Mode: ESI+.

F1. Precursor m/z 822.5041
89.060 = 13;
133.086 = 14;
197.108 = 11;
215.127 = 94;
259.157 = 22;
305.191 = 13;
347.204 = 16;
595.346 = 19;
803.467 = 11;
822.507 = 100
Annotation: Ion formula probably C37H76NO18+. This scan alone may not settle the call. Elutes at 4.0 min.
Peak assignments: 822.507 C37H76NO18+ precursor | 347.204 C17H31O7+ | 259.157 C16H21NO2+• | 215.127 C11H19O4+ | 133.086 C6H13O3+ | 89.060 C4H9O2+

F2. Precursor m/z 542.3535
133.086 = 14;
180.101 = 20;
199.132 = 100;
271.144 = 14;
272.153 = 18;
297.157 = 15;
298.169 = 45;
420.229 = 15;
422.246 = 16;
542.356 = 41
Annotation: Ion formula probably C25H52NO11+. This scan alone may not settle the call. Elutes at 4.0 min.
Peak assignments: 542.356 C25H52NO11+ precursor | 297.157 C15H23NO5+• | 199.132 C11H19O3+ | 180.101 C10H14NO2+ | 133.086 C6H13O3+

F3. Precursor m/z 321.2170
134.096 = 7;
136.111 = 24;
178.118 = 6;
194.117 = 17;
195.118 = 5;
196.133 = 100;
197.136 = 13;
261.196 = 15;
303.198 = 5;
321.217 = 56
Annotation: Ion formula probably C18H29N2O3+. Elutes at 4.0 min.
Peak assignments: 321.217 C18H29N2O3+ precursor | 261.196 C16H25N2O+ (loss of C2H4O2) | 196.133 C11H18NO2+ (loss of C7H11NO) | 194.117 C11H16NO2+ (loss of C7H13NO) | 136.111 C9H14N+ (loss of C9H15NO3) | 134.096 C9H12N+ (loss of C9H17NO3)

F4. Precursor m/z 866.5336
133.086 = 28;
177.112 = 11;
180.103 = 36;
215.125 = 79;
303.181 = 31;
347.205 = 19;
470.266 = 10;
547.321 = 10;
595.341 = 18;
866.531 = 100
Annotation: The ion is C39H80NO19+. This scan alone may not settle the call. Elutes at 4.0 min.

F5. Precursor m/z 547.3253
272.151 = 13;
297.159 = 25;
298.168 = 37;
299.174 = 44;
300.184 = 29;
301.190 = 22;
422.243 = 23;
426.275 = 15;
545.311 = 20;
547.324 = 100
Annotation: Likely formula C32H42N4O4 ([M+H]+, ion C32H43N4O4+). This scan alone may not settle the call. Elutes at 4.0 min.
Peak assignments: 547.324 C32H43N4O4+ precursor | 426.275 C25H36N3O3+ (loss of C7H7NO) | 422.243 C25H32N3O3+ (loss of C7H11NO) | 301.190 C18H25N2O2+ | 300.184 C18H24N2O2+• | 299.174 C18H23N2O2+ | 298.168 C18H22N2O2+• | 297.159 C18H21N2O2+ | 272.151 C16H20N2O2+•

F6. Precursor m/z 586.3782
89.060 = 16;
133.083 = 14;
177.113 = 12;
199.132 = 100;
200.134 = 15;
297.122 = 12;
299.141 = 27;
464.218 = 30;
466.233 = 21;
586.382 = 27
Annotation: Likely formula C27H52O12 ([M+NH4]+, ion C27H56NO12+). This scan alone may not settle the call. Elutes at 4.1 min.
Peak assignments: 586.382 C27H56NO12+ precursor | 299.141 C22H19O+ | 199.132 C11H19O3+ | 89.060 C4H9O2+

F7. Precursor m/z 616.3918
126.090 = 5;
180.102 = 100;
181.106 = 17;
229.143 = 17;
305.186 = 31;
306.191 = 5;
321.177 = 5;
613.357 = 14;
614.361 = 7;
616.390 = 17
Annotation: Ion formula probably C28H58NO13+. This scan alone may not settle the call. Elutes at 4.1 min.
Peak assignments: 616.390 C28H58NO13+ precursor | 229.143 C12H21O4+ | 180.102 C10H14NO2+

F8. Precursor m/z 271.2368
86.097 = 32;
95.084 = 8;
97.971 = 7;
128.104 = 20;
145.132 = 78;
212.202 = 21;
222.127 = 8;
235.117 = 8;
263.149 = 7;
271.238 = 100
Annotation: Likely formula C15H30N2O2 ([M+H]+, ion C15H31N2O2+). This scan alone may not settle the call. Elutes at 4.1 min.
Peak assignments: 271.238 C15H31N2O2+ precursor | 145.132 C7H17N2O+ (loss of C8H14O) | 95.084 C7H11+ (loss of C8H20N2O2) | 86.097 C5H12N+ (loss of C10H19NO2)
Chance of each structure for C15H30N2O2 [M+H]+: CCCCCCCC(=O)NCCCCCNC(C)=O (in silico): 0.11 | other: 0.89

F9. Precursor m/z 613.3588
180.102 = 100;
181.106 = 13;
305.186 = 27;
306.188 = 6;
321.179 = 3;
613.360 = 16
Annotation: Ion formula probably C33H49N4O7+. Class: Tetrapyrroles and derivatives. Elutes at 4.1 min.
Peak assignments: 613.360 C33H49N4O7+ precursor | 305.186 C17H25N2O3+ | 180.102 C10H14NO2+

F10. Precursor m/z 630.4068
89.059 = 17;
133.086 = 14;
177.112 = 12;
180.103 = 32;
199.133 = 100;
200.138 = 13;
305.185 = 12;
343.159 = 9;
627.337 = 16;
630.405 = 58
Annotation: Likely formula C29H56O13 ([M+NH4]+, ion C29H60NO13+). This scan alone may not settle the call. Elutes at 4.1 min.
Peak assignments: 630.405 C29H60NO13+ precursor | 343.159 C13H27O10+ | 199.133 C11H19O3+ | 177.112 C8H17O4+ | 133.086 C6H13O3+ | 89.059 C4H9O2+

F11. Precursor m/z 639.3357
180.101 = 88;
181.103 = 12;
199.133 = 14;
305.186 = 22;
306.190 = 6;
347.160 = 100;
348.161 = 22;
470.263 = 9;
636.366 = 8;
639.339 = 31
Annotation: Likely formula C34H46N4O8 ([M+H]+, ion C34H47N4O8+). Elutes at 4.1 min.
Peak assignments: 639.339 C34H47N4O8+ precursor | 470.263 C26H36N3O5+ (loss of C8H11NO3) | 347.160 C18H23N2O5+ | 305.186 C17H25N2O3+ | 199.133 C11H19O3+ | 180.101 C10H14NO2+

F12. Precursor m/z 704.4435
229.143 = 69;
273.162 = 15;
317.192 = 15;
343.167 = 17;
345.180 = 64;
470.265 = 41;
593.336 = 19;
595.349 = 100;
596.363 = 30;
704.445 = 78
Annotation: The ion is C32H66NO15+. This scan alone may not settle the call. Elutes at 4.2 min.

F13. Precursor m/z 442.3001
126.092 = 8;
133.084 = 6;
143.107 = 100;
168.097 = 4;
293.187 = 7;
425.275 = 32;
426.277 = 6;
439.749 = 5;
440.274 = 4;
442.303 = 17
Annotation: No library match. No confident formula. Fragments with one fitting formula: 143.107 C8H15O2+, 126.092 C7H12NO+. Elutes at 4.2 min.

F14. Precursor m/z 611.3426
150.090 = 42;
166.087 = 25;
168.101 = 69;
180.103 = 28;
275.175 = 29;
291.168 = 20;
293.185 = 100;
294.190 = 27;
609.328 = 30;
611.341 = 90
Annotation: Likely formula C33H46N4O7 ([M+H]+, ion C33H47N4O7+). Elutes at 4.2 min.
Peak assignments: 611.341 C33H47N4O7+ precursor | 293.185 C16H25N2O3+ | 291.168 C16H23N2O3+ | 275.175 C16H23N2O2+ | 168.101 C9H14NO2+ | 150.090 C9H12NO+

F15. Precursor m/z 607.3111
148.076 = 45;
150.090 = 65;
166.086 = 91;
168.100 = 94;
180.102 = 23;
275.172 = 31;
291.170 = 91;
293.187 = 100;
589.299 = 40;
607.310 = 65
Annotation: Likely formula C33H42N4O7 ([M+H]+, ion C33H43N4O7+). Elutes at 4.2 min.
Peak assignments: 607.310 C33H43N4O7+ precursor | 589.299 C33H41N4O6+ (loss of H2O) | 293.187 C19H23N3+• | 291.170 C16H23N2O3+ | 275.172 C11H23N4O4+ | 180.102 C10H14NO2+ | 168.100 C7H12N4O+• | 166.086 C9H12NO2+ | 150.090 C9H12NO+

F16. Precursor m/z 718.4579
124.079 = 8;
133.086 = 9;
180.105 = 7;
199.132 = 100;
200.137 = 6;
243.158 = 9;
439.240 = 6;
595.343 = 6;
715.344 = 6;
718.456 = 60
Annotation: Ion formula probably C33H68NO15+. This scan alone may not settle the call. Elutes at 4.2 min.
Peak assignments: 718.456 C33H68NO15+ precursor | 243.158 C13H23O4+ | 199.132 C11H19O3+ | 133.086 C6H13O3+

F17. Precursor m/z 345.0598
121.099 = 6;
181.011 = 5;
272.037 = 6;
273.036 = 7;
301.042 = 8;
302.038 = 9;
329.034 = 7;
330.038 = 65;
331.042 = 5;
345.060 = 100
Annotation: Likely formula C17H12O8 ([M+H]+, ion C17H13O8+). Class: Flavonoids. Elutes at 4.2 min.
Peak assignments: 345.060 C17H13O8+ precursor | 330.038 C16H10O8+•
Chance of each structure for C17H12O8 [M+H]+: COc1cc2c(=O)oc3c(OC)c(O)cc4c(=O)oc(c1OC)c2c34: 0.07 | COc1c(-c2ccc(O)c(O)c2)oc2c3oc(c3O)c(OC)c2c1=O: 0.04 | other: 0.89

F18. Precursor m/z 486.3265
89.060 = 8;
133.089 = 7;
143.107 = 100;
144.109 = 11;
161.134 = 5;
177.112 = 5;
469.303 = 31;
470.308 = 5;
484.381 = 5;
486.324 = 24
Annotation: Ion formula probably C22H48NO10+. This ion alone may not settle the call. Elutes at 4.2 min.
Peak assignments: 486.324 C22H48NO10+ precursor | 177.112 C8H17O4+ | 143.107 C8H15O2+ | 89.060 C4H9O2+

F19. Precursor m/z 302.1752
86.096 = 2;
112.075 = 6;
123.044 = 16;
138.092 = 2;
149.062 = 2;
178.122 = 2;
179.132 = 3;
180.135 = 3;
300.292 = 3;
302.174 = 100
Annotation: Ion formula probably C18H24NO3+. This scan alone may not settle the call. Elutes at 4.3 min.
Peak assignments: 302.174 C18H24NO3+ precursor | 178.122 C11H16NO+ (loss of C7H8O2) | 138.092 C8H12NO+ (loss of C10H12O2) | 123.044 C7H7O2+ (loss of C11H17NO) | 112.075 C6H10NO+ (loss of C12H14O2) | 86.096 C5H12N+

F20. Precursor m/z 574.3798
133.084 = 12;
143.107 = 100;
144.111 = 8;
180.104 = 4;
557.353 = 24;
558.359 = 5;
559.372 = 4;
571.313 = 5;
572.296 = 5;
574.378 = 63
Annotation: The ion is C26H56NO12+. This scan alone may not settle the call. Elutes at 4.3 min.
Peak assignments: 574.378 C26H56NO12+ precursor | 557.353 C26H53O12+ (loss of NH3) | 143.107 C8H15O2+

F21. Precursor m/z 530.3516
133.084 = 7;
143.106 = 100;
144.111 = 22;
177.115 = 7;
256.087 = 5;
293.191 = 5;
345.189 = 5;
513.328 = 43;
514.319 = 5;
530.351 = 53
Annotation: Tentatively CCCCCC(=O)OCCOCCOCCOCCOCCOCCOCCOCCOCCO (C24H48O11, [M+NH4]+). Class: Fatty Acyls. This scan alone may not settle the call. Elutes at 4.3 min.
Peak assignments: 530.351 C24H52NO11+ precursor | 514.319 C23H48NO11+ (loss of CH4) | 143.106 C8H15O2+
Chance of each structure for C24H48O11 [M+NH4]+: CCCCCC(=O)OCCOCCOCCOCCOCCOCCOCCOCCOCCO: 0.67 | other: 0.33

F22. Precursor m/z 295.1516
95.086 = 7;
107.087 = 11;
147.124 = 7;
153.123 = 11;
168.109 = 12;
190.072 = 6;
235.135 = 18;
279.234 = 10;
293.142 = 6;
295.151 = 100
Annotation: Ion formula probably C14H24NaO5+. This scan alone may not settle the call. Elutes at 4.3 min.

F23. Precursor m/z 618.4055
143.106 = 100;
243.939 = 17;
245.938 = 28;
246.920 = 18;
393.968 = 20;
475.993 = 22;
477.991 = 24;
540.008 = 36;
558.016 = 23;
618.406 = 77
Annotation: Likely formula C28H56O13 ([M+NH4]+, ion C28H60NO13+). Some main peaks are unassigned, so the spectrum may be mixed. Elutes at 4.3 min.

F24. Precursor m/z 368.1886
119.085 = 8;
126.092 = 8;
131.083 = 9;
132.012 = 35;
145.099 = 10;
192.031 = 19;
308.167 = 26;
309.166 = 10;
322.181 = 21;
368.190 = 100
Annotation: The ion is C19H30NO4S+. This scan alone may not settle the call. Elutes at 4.3 min.

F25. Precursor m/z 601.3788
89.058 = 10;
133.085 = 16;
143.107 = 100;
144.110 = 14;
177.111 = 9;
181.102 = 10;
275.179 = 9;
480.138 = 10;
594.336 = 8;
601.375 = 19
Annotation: Ion formula probably C28H57O13+. Elutes at 4.3 min.
Peak assignments: 601.375 C28H57O13+ precursor | 275.179 C21H23+ | 181.102 C14H13+ | 177.111 C8H17O4+ | 143.107 C8H15O2+ | 133.085 C6H13O3+
Chance of each structure for C28H56O13 [M+H]+: CCC(C)(C)C(=O)OCCOCCOCCOCCOCCOCCOCCOCCOCCOCCOCCO: 0.15 | CCCCCC(=O)OCCOCCOCCOCCOCCOCCOCCOCCOCCOCCOCCO: 0.04 | other: 0.81

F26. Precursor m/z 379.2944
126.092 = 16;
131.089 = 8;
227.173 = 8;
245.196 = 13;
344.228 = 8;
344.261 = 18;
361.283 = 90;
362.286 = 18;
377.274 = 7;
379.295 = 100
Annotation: Ion formula probably C22H39N2O3+. Elutes at 4.4 min.
Peak assignments: 379.295 C22H39N2O3+ precursor | 361.283 C22H37N2O2+ (loss of H2O)

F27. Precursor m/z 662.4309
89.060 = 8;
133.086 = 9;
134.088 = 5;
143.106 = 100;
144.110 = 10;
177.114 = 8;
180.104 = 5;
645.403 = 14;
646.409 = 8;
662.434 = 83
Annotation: Tentatively CCCCCC(=O)OCCOCCOCCOCCOCCOCCOCCOCCOCCOCCOCCOCCO (C30H60O14, [M+NH4]+). Class: Fatty Acyls. Elutes at 4.4 min.
Peak assignments: 662.434 C30H64NO14+ precursor | 645.403 C30H61O14+ (loss of NH3) | 143.106 C8H15O2+ | 133.086 C6H13O3+ | 89.060 C4H9O2+
Chance of each structure for C30H60O14 [M+NH4]+: CCCCCC(=O)OCCOCCOCCOCCOCCOCCOCCOCCOCCOCCOCCOCCO: 0.66 | other: 0.34

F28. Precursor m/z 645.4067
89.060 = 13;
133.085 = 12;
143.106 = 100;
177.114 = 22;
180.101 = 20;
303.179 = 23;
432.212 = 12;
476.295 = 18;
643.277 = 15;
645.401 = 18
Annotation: The ion is C30H61O14+. This scan alone may not settle the call. Elutes at 4.4 min.
Peak assignments: 645.401 C30H61O14+ precursor | 303.179 C15H27O6+ | 143.106 C8H15O2+ | 133.085 C6H13O3+ | 89.060 C4H9O2+

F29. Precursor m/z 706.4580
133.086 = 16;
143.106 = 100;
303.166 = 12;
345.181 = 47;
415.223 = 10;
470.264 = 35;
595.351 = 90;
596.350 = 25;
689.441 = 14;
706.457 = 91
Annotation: Ion formula probably C32H68NO15+. This scan alone may not settle the call. Elutes at 4.4 min.

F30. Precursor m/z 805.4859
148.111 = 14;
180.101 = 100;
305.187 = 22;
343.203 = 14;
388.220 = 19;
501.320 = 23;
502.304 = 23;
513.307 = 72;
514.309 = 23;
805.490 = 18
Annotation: Ion formula probably C48H69O10+. This scan alone may not settle the call. Elutes at 4.4 min.

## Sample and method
Source: Homo sapiens
Mass spectrometer: maXis impact HD
Extract: 90% ethanol-water
Method: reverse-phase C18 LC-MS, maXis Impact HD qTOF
Material: stool (fecal swab)
Title: American Gut Phase 1 - Metabolomics
